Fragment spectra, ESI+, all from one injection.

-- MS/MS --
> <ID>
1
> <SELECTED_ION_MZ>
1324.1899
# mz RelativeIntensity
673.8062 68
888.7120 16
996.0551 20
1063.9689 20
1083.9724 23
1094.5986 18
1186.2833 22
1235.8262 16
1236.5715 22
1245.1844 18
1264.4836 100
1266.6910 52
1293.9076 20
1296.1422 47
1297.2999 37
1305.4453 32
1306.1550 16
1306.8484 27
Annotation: Ion formula C90H156NaO4+; adduct and structure open. Another ion of the same compound would help confirm this. Much of the strong signal is not assigned to this ion. Retention time: 1747 s.

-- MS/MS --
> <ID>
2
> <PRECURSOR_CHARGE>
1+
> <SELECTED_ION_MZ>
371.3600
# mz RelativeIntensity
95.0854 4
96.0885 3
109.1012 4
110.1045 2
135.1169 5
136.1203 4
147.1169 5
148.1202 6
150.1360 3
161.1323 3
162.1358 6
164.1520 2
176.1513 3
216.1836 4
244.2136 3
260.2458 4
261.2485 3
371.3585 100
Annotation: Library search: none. No formula scored well. By mass alone: 161.1323 C12H17+, 147.1169 C11H15+, 135.1169 C10H15+, 109.1012 C8H13+, 95.0854 C7H11+. Retention time: 1747 s.

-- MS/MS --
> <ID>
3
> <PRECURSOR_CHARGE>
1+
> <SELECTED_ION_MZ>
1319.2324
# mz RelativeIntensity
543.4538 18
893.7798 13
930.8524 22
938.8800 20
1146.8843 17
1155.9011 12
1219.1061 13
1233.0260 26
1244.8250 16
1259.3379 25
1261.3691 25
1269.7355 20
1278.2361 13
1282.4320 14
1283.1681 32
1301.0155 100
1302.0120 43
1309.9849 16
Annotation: Ion formula C90H160NO4+; adduct and structure open. Another ion of the same compound would help confirm this. Retention time: 1748 s.

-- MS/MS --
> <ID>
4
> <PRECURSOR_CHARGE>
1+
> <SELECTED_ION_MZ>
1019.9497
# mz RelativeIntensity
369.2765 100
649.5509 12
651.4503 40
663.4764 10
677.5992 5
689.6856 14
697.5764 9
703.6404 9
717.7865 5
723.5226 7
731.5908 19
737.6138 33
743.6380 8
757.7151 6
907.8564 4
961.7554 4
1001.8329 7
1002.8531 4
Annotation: Ion formula probably C72H123O2+. A better scan would help confirm this. Retention time: 1749 s.

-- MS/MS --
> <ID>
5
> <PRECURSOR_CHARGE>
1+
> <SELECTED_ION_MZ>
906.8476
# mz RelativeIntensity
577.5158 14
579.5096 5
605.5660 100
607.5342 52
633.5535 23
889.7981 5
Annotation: Ion formula probably C57H112NO6+. A better scan would help confirm this. Retention time: 1750 s.

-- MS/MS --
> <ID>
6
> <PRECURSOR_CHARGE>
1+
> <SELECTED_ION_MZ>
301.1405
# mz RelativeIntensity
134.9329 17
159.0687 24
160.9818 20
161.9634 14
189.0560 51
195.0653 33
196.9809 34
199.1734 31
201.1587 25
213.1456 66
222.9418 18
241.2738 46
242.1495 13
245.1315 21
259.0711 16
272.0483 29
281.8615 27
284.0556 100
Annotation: Ion formula probably C16H22NaO4+. Retention time: 1751 s.

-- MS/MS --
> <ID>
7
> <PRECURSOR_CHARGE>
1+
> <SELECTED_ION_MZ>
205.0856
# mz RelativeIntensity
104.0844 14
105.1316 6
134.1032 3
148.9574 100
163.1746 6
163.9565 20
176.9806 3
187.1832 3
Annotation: Ion formula C12H13O3+; adduct and structure open. A better scan would help confirm this. Much of the strong signal is not assigned to this ion. Retention time: 1753 s.

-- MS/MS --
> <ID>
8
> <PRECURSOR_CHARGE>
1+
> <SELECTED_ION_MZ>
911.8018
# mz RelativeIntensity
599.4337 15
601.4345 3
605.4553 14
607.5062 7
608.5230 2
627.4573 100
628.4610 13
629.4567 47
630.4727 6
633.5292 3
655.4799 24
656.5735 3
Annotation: Ion formula C57H108NaO6+; adduct and structure open. A better scan would help confirm this. Much of the strong signal is not assigned to this ion. Retention time: 1754 s.

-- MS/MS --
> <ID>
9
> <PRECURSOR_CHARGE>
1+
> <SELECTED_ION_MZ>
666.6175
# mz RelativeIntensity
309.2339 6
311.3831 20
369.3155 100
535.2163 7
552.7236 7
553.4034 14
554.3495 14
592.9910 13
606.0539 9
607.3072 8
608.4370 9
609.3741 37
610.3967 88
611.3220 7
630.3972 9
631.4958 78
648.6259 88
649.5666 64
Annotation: Ion formula probably C45H80NO2+. A better scan would help confirm this. Much of the strong signal is not assigned to this ion. Retention time: 1760 s.

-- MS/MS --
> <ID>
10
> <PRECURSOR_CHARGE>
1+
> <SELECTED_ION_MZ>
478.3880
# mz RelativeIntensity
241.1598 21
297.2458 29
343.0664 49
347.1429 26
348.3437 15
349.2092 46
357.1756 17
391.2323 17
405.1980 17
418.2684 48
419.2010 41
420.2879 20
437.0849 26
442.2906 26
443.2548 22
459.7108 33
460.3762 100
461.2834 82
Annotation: Ion formula probably C29H52NO4+. Much of the strong signal is not assigned to this ion. Retention time: 1764 s.

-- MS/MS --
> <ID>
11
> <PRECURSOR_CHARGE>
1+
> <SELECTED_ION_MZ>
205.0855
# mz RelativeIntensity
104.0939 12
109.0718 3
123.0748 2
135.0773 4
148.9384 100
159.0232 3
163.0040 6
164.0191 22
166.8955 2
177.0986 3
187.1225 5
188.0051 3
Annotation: Ion formula probably C12H13O3+. A better scan would help confirm this. Much of the strong signal is not assigned to this ion. Retention time: 1774 s.

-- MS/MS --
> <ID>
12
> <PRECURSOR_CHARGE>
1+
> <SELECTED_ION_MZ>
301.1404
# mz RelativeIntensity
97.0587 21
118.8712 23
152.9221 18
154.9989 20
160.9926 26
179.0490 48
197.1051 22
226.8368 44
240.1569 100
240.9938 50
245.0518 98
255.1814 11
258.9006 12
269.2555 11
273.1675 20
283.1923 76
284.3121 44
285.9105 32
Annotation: Ion formula probably C16H22NaO4+. A better scan would help confirm this. Retention time: 1778 s.

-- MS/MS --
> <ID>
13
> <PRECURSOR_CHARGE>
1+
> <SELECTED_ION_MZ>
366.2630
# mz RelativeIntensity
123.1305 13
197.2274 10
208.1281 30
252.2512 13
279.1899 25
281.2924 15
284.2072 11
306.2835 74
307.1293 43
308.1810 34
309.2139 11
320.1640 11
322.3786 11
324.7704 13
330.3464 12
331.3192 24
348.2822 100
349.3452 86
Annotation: Ion formula probably C21H36NO4+. Much of the strong signal is not assigned to this ion. Retention time: 1784 s.

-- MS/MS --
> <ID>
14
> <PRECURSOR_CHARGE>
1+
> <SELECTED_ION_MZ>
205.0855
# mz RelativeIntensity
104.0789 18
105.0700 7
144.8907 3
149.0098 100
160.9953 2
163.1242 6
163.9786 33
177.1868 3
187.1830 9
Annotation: Ion formula C12H13O3+; adduct and structure open. A better scan would help confirm this. Much of the strong signal is not assigned to this ion. Retention time: 1797 s.

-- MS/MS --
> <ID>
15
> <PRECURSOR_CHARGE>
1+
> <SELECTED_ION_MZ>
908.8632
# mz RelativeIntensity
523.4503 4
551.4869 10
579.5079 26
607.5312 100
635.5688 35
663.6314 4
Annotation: Ion formula C57H114NO6+; adduct and structure open. Much of the strong signal is not assigned to this ion. Retention time: 1799 s.

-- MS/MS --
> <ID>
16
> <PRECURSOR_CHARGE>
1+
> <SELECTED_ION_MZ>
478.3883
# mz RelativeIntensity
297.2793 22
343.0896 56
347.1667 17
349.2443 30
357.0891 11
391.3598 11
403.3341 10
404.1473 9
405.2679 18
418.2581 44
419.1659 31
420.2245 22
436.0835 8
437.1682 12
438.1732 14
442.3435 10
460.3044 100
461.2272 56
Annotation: Ion formula probably C29H52NO4+. Much of the strong signal is not assigned to this ion. Retention time: 1800 s.

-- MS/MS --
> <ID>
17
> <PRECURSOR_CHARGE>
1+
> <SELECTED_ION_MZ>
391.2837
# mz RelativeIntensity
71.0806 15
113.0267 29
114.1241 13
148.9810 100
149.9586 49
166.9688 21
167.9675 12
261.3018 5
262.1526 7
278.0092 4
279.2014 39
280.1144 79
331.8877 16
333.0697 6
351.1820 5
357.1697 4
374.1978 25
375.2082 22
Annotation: Ion formula C24H39O4+; adduct and structure open. A better scan would help confirm this. Much of the strong signal is not assigned to this ion. Retention time: 1811 s.

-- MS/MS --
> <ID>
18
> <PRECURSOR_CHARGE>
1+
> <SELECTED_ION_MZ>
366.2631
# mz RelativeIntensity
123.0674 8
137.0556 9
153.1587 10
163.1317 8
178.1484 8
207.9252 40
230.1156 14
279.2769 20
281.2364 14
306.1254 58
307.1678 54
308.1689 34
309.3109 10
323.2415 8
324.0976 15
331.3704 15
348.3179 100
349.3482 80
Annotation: Ion formula probably C21H36NO4+. A better scan would help confirm this. Much of the strong signal is not assigned to this ion. Retention time: 1819 s.

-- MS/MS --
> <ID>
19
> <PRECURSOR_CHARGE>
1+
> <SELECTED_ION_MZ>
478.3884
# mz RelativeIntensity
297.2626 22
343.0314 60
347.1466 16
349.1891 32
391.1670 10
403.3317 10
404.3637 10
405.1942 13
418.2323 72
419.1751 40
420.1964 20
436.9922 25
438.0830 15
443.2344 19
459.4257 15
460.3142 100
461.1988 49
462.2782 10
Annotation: Ion formula probably C29H52NO4+. Much of the strong signal is not assigned to this ion. Retention time: 1822 s.

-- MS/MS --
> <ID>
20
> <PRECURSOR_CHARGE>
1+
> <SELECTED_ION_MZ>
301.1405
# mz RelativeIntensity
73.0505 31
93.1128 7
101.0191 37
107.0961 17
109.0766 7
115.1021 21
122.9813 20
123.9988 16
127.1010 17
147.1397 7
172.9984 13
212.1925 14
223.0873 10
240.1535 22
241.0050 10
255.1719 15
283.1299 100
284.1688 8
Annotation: Ion formula probably C16H22NaO4+. A better scan would help confirm this. Retention time: 1824 s.

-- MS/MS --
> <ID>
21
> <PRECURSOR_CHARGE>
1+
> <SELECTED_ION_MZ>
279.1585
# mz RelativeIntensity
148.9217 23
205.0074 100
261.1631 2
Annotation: Ion formula probably C16H23O4+. Much of the strong signal is not assigned to this ion. Retention time: 1837 s.

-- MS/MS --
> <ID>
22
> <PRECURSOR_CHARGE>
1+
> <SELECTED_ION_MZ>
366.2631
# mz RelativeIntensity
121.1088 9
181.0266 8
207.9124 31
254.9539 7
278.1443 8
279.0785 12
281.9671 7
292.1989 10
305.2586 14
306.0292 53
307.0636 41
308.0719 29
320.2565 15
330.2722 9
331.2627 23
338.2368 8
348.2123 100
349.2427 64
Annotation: Ion formula probably C21H36NO4+. Much of the strong signal is not assigned to this ion. Retention time: 1843 s.

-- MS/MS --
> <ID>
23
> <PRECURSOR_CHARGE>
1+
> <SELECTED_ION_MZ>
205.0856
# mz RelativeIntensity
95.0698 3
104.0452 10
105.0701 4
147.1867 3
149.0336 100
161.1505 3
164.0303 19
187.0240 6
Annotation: Ion formula probably C12H13O3+. A better scan would help confirm this. Much of the strong signal is not assigned to this ion. Retention time: 1845 s.

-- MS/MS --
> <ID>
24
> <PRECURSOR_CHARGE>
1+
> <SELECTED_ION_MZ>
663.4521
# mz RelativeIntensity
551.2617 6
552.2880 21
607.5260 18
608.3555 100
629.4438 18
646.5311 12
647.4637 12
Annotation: Ion formula C42H64O4P+; adduct and structure open. A better scan would help confirm this. Much of the strong signal is not assigned to this ion. Retention time: 1855 s.

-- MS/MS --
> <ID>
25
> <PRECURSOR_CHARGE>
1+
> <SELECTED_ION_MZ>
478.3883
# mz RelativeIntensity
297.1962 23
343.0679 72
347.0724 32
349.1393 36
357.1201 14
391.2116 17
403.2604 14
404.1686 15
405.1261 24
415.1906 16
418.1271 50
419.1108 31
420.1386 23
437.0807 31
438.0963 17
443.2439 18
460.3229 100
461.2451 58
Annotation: Ion formula probably C29H52NO4+. A better scan would help confirm this. Much of the strong signal is not assigned to this ion. Retention time: 1859 s.

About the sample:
Sample origin: Homo sapiens
Instrument: LTQ Velos ETD
Sample metadata: method: LC-MS/MS lipidomics positive mode; material: blood plasma; clinical group: undiagnosed disease network participant (proband or relative)
Data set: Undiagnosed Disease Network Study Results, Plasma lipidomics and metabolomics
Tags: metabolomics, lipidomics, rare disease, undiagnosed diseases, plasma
